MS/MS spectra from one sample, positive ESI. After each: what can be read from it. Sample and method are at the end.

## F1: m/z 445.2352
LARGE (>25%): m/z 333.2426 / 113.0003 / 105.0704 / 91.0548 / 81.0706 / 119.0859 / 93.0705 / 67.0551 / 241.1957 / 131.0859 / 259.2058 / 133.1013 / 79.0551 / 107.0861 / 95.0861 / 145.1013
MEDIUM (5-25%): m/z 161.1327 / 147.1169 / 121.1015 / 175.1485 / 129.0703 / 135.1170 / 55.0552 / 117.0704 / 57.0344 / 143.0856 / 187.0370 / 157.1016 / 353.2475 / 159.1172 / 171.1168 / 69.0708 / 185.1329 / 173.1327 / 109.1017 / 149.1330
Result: Ion C22H38O7P+, likely [M+H]+ of C22H37O7P; structure open. Collision energy 27.5.
Candidates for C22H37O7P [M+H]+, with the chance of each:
  0.08 CCC=CCC=CCC=CCC=CCCCCC(=O)OCC(O)COP(=O)(O)OC (in silico)
  0.03 CCC=CCC=CCC=CCC=CCCCCC(=O)OC(CO)COP(=O)(O)OC (in silico)
  0.89 something else
Assigned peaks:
  333.2426: C21H33O3+ (loss of CH5O4P)
  259.2058: C18H27O+ (loss of C4H11O6P)
  241.1957: C18H25+
  187.0370: C4H12O6P+
  185.1329: C14H17+
  175.1485: C13H19+
  173.1327: C13H17+
  171.1168: C13H15+
  161.1327: C12H17+
  159.1172: C12H15+
  157.1016: C12H13+
  149.1330: C11H17+
  147.1169: C11H15+
  145.1013: C11H13+
  143.0856: C11H11+
  135.1170: C10H15+
  133.1013: C10H13+
  131.0859: C10H11+
  129.0703: C10H9+
  121.1015: C9H13+
  119.0859: C9H11+
  117.0704: C9H9+
  113.0003: CH6O4P+
  109.1017: C8H13+
  107.0861: C8H11+
  105.0704: C8H9+
  95.0861: C7H11+
  93.0705: C7H9+
  91.0548: C7H7+
  81.0706: C6H9+
  79.0551: C6H7+
  69.0708: C5H9+
  67.0551: C5H7+
  57.0344: C3H5O+
  55.0552: C4H7+

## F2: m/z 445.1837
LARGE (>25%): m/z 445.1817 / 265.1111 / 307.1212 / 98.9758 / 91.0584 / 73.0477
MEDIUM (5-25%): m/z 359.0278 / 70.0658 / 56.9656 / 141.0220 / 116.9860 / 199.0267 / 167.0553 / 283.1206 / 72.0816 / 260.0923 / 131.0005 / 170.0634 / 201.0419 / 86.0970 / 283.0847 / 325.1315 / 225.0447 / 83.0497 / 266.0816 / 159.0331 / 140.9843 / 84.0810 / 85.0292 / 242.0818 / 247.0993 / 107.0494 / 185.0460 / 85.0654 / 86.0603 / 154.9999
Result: By mass alone: 107.0494 C7H7O+, 86.0970 C5H12N+, 86.0603 C4H8NO+, 85.0654 C5H9O+, 84.0810 C5H10N+, 83.0497 C5H7O+. Collision energy 27.5.

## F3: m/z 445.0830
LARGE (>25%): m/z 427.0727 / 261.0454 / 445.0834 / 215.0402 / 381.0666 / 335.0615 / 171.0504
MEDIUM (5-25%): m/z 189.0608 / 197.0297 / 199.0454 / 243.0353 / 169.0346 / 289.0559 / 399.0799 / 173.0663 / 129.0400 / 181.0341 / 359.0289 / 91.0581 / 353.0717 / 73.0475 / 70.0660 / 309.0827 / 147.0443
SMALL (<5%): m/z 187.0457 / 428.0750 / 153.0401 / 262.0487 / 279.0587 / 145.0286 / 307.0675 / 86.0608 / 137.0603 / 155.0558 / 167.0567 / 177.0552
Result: Mass differences fit H2O to 427.0727, CH2O2 + H2O to 381.0666. Ranked ion formulas (unconfirmed): C22H16F3N2O3S+, score 0.65. Top candidate: [M+H]+ of C22H15F3N2O3S. If C22H16F3N2O3S+: fragments: 427.0727 C22H14F3N2O2S+, 381.0666 C21H12F3N2S+, 359.0289 C17H9F2N2O3S+, 309.0827 C21H10FN2+, 181.0341 C6H10FO3S+, 147.0443 C9H7O2+, 70.0660 C4H8N+. Collision energy 27.5.

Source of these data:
Organism listed for the study: Saraca dives
Instrument: Q Exactive
Data set: Reference metabolome of Saraca dives, several tissues, redundant spectra removed
